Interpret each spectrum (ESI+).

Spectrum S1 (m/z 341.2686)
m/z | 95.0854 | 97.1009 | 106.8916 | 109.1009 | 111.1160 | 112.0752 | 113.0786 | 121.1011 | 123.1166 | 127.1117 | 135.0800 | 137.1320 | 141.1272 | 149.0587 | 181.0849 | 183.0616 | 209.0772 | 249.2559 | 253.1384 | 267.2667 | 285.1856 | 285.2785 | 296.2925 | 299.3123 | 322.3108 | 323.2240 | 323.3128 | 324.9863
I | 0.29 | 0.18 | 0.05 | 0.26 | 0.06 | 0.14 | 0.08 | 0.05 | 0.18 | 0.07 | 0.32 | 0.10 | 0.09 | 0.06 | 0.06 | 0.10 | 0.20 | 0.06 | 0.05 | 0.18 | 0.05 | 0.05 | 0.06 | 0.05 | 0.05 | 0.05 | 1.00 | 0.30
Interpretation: Precursor loses C2H2O3 to 267.2667. By mass alone: 137.1320 C10H17+, 123.1166 C9H15+, 111.1160 C8H15+, 109.1009 C8H13+, 97.1009 C7H13+, 95.0854 C7H11+. RT = 1849 s

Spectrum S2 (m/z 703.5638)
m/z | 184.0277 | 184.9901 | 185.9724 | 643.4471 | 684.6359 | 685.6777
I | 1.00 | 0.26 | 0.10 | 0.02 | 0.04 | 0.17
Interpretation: Ion formula probably C39H78N2O6P+. The selected precursor is its M+2 isotope peak. RT = 2897 s

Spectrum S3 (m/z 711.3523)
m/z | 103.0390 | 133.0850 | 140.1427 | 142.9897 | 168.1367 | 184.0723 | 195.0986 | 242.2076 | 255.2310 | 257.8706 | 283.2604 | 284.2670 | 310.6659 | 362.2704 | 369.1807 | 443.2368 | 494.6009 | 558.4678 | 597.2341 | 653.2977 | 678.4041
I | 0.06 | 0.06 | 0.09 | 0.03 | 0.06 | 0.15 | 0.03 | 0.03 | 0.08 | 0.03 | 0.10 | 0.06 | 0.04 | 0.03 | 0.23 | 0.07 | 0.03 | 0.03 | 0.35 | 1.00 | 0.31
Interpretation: By mass alone: 140.1427 C9H18N+, 103.0390 C4H7O3+. RT = 1308 s

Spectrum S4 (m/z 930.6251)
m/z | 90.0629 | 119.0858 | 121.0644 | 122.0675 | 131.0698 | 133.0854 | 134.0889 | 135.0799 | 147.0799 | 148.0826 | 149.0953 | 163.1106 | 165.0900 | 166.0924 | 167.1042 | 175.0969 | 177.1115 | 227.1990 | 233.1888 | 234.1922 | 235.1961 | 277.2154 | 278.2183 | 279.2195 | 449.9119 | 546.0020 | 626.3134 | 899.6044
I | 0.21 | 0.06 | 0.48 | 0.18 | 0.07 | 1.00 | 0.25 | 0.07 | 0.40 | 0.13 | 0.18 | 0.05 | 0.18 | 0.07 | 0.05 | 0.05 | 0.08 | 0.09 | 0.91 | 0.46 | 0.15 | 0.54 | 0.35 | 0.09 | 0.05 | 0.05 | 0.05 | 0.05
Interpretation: Ion formula probably C46H90NO17+. The selected precursor is its M+2 isotope peak. RT = 815 s

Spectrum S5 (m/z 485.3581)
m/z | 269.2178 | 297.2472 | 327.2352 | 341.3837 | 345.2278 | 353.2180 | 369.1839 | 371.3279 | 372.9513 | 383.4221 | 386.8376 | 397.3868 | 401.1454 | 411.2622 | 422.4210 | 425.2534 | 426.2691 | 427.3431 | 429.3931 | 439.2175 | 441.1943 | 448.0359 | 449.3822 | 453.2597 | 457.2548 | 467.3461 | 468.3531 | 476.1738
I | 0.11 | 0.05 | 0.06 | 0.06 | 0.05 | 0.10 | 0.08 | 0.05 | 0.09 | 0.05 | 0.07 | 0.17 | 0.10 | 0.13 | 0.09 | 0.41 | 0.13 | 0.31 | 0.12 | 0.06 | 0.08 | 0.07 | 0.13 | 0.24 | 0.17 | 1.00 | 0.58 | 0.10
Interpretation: Precursor loses H2O to 467.3461, HCl to 449.3822. RT = 974 s

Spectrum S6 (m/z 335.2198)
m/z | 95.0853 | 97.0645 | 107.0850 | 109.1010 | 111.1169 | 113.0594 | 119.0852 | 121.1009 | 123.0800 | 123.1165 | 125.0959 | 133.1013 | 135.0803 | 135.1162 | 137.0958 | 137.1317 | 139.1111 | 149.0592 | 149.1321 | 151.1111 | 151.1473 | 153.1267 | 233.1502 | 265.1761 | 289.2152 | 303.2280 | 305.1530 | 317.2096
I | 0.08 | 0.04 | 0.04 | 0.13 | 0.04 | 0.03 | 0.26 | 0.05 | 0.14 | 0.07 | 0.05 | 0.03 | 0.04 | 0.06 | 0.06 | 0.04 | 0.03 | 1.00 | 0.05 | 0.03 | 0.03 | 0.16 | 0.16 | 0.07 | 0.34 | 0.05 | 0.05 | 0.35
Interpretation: Likely formula C20H30O4 ([M+H]+, ion C20H31O4+). RT = 763 s.
Peak assignments: 95.0853: C7H11+; 109.1010: C8H13+; 111.1169: C8H15+; 119.0852: C9H11+; 121.1009: C9H13+; 123.0800: C8H11O+; 123.1165: C9H15+; 125.0959: C8H13O+; 135.1162: C10H15+; 137.0958: C9H13O+; 149.0592: C9H9O2+; 149.1321: C11H17+; 153.1267: C10H17O+; 289.2152: C19H29O2+; 317.2096: C20H29O3+

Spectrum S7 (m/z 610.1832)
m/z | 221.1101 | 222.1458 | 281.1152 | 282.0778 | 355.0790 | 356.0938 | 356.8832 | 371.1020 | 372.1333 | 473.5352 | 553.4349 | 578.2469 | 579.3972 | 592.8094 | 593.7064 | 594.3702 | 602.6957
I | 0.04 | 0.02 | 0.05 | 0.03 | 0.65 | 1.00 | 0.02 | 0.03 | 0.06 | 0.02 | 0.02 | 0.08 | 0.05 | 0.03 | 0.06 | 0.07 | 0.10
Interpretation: Likely siloxane background ion. A better scan would help confirm this. RT = 818 s

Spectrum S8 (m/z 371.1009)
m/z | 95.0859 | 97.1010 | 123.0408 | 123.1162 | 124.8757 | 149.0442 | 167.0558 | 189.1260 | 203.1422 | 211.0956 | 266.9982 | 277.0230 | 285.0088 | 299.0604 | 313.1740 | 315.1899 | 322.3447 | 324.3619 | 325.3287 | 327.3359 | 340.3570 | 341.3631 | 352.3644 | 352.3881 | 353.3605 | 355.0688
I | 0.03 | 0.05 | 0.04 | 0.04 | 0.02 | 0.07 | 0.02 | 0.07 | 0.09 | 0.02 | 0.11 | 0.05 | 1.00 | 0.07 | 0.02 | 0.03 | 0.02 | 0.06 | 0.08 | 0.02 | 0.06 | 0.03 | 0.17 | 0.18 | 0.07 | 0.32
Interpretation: Likely siloxane background ion. RT = 2564 s

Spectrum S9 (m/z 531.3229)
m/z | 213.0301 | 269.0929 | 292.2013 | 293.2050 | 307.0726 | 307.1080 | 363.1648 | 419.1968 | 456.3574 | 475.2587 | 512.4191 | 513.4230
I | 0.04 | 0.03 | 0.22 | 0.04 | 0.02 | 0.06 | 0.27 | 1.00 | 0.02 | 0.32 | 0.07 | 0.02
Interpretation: Ion formula probably C31H48O5P+. RT = 2113 s.
Peak assignments: 213.0301: C9H10O4P+; 307.1080: C16H20O4P+; 419.1968: C23H32O5P+; 475.2587: C27H40O5P+

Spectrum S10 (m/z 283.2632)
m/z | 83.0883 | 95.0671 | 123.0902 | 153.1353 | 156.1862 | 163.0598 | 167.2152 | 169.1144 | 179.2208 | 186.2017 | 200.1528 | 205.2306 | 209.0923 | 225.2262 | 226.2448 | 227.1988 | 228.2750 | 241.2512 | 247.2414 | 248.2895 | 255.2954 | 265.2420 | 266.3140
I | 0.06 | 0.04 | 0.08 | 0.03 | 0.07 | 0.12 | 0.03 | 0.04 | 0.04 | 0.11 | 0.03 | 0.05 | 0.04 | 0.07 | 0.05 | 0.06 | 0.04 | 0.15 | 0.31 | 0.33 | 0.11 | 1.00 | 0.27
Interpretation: Likely formula C18H34O2 ([M+H]+, ion C18H35O2+). RT = 1800 s

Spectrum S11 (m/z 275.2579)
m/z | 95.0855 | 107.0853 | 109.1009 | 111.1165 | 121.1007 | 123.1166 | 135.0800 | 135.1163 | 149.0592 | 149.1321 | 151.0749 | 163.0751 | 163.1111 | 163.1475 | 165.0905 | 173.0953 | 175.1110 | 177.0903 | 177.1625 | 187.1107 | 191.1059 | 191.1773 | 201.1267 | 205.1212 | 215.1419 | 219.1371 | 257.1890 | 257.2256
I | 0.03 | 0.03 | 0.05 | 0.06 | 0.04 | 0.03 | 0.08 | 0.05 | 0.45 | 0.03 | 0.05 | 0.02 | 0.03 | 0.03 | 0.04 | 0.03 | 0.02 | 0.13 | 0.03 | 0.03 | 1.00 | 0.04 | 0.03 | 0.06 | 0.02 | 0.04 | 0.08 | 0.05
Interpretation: Unassigned. RT = 1326 s

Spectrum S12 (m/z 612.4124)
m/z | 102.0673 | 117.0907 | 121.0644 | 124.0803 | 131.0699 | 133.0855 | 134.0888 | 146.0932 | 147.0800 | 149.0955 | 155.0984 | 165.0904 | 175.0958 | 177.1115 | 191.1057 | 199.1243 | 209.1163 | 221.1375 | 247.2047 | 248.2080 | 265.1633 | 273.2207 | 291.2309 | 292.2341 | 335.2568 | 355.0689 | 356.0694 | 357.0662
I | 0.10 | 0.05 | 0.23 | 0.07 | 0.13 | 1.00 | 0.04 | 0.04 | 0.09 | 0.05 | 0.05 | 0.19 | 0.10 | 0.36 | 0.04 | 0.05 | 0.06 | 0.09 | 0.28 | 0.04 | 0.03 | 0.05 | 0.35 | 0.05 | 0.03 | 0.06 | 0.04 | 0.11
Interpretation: Tentative formulas, best first: C33H58NO9+ 0.11. RT = 890 s

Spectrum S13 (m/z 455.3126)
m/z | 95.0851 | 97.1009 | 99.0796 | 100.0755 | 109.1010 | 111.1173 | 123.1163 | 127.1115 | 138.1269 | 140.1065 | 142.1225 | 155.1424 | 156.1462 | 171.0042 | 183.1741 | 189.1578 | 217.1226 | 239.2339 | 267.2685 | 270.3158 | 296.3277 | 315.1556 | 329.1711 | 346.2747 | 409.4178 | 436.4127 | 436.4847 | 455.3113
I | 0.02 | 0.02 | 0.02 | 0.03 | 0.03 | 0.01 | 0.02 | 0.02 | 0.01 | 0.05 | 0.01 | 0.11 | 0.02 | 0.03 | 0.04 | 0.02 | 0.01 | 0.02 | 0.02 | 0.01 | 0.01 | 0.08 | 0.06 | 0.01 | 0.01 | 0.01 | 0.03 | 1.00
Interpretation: Tentative formulas, best first: C24H43N2O6+ 0.10. By mass alone: 138.1269 C9H16N+, 123.1163 C9H15+, 111.1173 C8H15+, 109.1010 C8H13+, 97.1009 C7H13+, 95.0851 C7H11+. RT = 2749 s

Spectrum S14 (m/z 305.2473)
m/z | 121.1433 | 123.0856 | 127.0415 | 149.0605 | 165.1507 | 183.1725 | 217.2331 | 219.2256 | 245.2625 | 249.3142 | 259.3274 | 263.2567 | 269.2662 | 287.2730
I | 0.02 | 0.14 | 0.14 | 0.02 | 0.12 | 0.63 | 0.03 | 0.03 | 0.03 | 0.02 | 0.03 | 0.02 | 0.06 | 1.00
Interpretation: Ion formula probably C20H33O2+. RT = 1055 s

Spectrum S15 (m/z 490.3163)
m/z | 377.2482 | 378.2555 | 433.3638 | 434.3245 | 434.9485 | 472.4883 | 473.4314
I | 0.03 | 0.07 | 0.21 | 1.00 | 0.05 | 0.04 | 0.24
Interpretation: Tentative formulas, best first: C28H44NO6+ 0.09. RT = 2045 s

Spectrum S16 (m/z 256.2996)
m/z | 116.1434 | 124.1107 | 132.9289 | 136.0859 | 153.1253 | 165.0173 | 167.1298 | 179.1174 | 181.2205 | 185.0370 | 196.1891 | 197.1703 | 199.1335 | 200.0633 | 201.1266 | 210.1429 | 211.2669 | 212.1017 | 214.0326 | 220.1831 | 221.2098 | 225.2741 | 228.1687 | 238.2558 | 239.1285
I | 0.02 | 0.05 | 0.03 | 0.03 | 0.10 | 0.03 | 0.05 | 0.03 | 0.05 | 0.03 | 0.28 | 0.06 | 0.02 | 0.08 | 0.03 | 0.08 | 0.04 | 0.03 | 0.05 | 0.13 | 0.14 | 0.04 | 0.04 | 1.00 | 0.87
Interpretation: Ion formula probably C17H38N+. Some main peaks are unassigned, so the spectrum may be mixed. RT = 1878 s

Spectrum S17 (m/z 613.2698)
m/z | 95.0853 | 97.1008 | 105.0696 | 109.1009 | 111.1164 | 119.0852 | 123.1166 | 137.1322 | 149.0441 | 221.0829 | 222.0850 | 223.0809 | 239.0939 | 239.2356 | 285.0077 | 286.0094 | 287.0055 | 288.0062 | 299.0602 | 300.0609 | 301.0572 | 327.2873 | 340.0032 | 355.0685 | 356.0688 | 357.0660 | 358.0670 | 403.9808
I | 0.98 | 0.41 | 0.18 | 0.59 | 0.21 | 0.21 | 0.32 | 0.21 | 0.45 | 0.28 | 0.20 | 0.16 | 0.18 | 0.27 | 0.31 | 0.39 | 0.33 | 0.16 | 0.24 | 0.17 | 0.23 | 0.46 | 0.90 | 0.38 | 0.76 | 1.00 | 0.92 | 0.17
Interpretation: By mass alone: 137.1322 C10H17+, 123.1166 C9H15+, 119.0852 C9H11+, 111.1164 C8H15+, 109.1009 C8H13+, 105.0696 C8H9+, 97.1008 C7H13+, 95.0853 C7H11+. RT = 3051 s

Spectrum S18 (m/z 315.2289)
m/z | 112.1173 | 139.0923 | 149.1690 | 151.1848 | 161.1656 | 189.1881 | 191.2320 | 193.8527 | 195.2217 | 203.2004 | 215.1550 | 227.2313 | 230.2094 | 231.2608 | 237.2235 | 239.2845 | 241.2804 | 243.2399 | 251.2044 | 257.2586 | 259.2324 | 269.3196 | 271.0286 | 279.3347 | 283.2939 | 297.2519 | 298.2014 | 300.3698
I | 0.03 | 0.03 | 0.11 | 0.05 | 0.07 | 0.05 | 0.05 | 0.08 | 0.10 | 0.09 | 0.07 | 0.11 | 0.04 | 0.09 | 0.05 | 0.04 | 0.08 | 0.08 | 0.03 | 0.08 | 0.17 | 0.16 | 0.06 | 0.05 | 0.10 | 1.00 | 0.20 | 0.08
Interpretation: Precursor loses NH3 to 298.2014. By mass alone: 161.1656 C8H21N2O+. RT = 1052 s

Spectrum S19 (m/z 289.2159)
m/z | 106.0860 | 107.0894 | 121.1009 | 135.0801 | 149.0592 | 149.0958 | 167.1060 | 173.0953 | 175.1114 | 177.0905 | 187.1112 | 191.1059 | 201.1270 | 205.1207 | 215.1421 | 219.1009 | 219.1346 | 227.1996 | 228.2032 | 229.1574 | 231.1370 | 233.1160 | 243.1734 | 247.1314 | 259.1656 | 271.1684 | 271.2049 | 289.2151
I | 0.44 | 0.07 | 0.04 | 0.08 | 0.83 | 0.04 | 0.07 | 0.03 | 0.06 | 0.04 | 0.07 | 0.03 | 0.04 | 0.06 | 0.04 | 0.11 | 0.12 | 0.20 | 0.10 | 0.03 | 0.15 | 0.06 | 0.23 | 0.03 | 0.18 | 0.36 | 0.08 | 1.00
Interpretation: Composition C19H29O2+; not identified further. RT = 773 s

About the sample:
Organism: Homo sapiens
Instrument: LTQ Orbitrap Velos
Study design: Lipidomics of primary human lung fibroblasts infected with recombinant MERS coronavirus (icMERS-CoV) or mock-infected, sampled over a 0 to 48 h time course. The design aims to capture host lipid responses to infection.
Run details: treatment: mock infection (control); method: lipidomics LC-MS/MS, HSST3 column, positive mode; material: primary lung fibroblasts; time: 12 h
Project: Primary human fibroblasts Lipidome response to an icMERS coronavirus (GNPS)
